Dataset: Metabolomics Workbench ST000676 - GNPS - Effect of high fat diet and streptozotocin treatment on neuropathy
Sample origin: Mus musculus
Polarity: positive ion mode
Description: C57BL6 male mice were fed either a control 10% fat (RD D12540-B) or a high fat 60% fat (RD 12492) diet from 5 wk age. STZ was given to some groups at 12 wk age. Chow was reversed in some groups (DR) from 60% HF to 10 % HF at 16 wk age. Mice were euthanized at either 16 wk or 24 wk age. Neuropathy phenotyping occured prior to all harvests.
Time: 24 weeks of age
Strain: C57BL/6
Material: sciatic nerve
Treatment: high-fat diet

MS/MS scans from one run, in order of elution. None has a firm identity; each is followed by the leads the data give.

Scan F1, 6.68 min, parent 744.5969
strong (>30%): 546.523 [C36H68NO2+ loss of C6H14O7] 564.534 [C36H70NO3+ loss of C6H12O6] 726.587 [C42H80NO8+ loss of H2O] 744.591 [precursor]
medium (5-30%): 264.268 [C18H34N+] 534.523 [C35H68NO2+] 603.525
weak (<5%): 548.539 [C36H70NO2+ loss of C6H12O7] 582.546 [C36H72NO4+ loss of C6H10O5] 602.520
Assignment: Tentatively the lipid HexCer 36:1;O3 (C42H81NO9, [M+H]+). Estimated probability 0.54.

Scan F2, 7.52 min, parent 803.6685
strong (>30%): 641.617 [C39H81N2O4+ loss of C6H10O5] 768.632 [C45H86NO8+ loss of H2O + NH3] 803.668 [precursor]
medium (5-30%): 606.580 [C39H76NO3+ loss of C6H15NO6] 622.604 [C44H78O+•] 623.609 639.618 [C43H79N2O+ loss of C2H12O8] 640.615 [C44H80O2+•] 716.562 [C40H78NO9+ loss of C5H13N] 786.648 [C45H88NO9+ loss of NH3]
Assignment: Tentatively the lipid HexCer 39:1;O3 (C45H87NO9, [M+NH4]+). Estimated probability 0.58.

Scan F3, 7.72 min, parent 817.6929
strong (>30%): 620.596 [C40H78NO3+ loss of C6H15NO6] 782.649 [C46H88NO8+ loss of H2O + NH3] 800.657 [C46H90NO9+ loss of NH3]
medium (5-30%): 184.072 264.267 [C18H34N+] 602.586
weak (<5%): 590.589 638.605 [C40H80NO4+ loss of C6H13NO5] 730.571
Assignment: C46H93N2O9+; most likely C46H89NO9 as [M+NH4]+. No structure assigned. Estimated probability 0.83.

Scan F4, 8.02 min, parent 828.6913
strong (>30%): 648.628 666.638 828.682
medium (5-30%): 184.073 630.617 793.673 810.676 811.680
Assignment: Losses from the precursor: C6H10O5 to 666.638, C6H12O6 to 648.628. Formula: undetermined. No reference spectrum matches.

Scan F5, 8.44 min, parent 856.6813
strong (>30%): 856.679 [precursor]
medium (5-30%): 184.073 [C5H15NO4P+] 676.659 [C44H86NO3+ loss of C5H9O5P] 694.670 [C44H88NO4+ loss of C5H7O4P]
Assignment: C49H95NO8P+; most likely C49H94NO8P as [M+H]+. No structure assigned. Estimated probability 0.73.

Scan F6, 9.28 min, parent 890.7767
strong (>30%): 573.488 [C37H65O4+] 601.519 [C39H69O4+] 855.743 [C55H99O6+ loss of H2O + NH3] 890.777 [precursor]
medium (5-30%): 575.502 [C37H67O4+] 577.516 [C37H69O4+] 591.494 [C37H67O5+] 599.502 603.534 [C39H71O4+] 873.753 [C55H101O7+ loss of NH3]
Assignment: Tentative composition C55H104NO7+.

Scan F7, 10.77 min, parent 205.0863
strong (>30%): 149.022 [C8H5O3+ loss of C4H8]
medium (5-30%): 121.025 127.952 128.955 163.969 169.967 169.974 170.961 186.991 187.993
Assignment: Likely Monobutyl phthalate, CCCCOC(=O)c1ccccc1C(=O)O or a close isomer (C12H14O4, [M+H-H2O]+). Likely class: Benzene and substituted derivatives. Estimated probability 0.82.
Candidates for C12H14O4 [M+H-H2O]+, with the chance of each: Monobutyl phthalate, CCCCOC(=O)c1ccccc1C(=O)O (0.39) | other (0.61)

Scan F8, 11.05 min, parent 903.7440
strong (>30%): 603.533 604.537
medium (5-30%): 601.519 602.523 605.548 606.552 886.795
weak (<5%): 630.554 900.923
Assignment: Tentative composition C57H100NaO6+.

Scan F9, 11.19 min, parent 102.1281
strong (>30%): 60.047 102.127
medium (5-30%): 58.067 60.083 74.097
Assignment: Tentative composition C6H16N+.

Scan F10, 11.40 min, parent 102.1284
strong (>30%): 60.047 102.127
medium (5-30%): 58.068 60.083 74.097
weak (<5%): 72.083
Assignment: Tentative composition C6H16N+.

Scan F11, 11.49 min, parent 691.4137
strong (>30%): 301.140 [C16H22NaO4+] 413.266 691.421 [precursor]
Assignment: Tentative composition C40H60NaO8+. A better scan would help confirm this. Estimated probability 0.85.

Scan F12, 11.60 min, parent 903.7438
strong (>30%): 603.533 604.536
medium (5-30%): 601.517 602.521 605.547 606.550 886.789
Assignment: Tentative composition C57H100NaO6+.

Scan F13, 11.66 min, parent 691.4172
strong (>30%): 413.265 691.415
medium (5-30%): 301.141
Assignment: Tentative composition C40H60NaO8+. A better scan would help confirm this. Estimated probability 0.87.
